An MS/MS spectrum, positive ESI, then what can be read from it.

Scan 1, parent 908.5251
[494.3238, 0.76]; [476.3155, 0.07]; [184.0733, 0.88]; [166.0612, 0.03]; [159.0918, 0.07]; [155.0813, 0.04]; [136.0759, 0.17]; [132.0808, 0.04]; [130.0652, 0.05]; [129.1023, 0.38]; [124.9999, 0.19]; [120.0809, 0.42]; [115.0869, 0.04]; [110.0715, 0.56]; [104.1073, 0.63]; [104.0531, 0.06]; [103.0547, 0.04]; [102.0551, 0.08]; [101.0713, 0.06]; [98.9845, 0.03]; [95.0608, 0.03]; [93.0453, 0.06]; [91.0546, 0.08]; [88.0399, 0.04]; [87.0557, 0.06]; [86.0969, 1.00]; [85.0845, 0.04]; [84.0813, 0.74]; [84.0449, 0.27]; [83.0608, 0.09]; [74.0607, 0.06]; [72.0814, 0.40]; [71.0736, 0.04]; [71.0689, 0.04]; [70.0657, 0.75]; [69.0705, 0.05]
Low-mass fragments fit 159.0918 C10H11N2+, 120.0809 C8H10N+, 110.0715 C5H8N3+, 104.1073 C5H14NO+, 102.0551 C4H8NO2+, 101.0713 C4H9N2O+, 93.0453 C5H5N2+, 91.0546 C7H7+, 87.0557 C3H7N2O+, 86.0969 C5H12N+, 84.0813 C5H10N+, 84.0449 C4H6NO+, 83.0608 C4H7N2+, 74.0607 C3H8NO+, 72.0814 C4H10N+, 70.0657 C4H8N+. Commonly read as 120.0809 (phenylalanine immonium), 110.0715 (histidine immonium), 104.1073 (choline), though other structures fit. Formula: undetermined. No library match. Retention 2.8 min.

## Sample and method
Source: Golden Syrian hamster
Acquired on: Q Exactive Plus
Method: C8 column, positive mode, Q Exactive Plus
Material: spleen
Health: uninfected
Treatment: antibiotics
Study: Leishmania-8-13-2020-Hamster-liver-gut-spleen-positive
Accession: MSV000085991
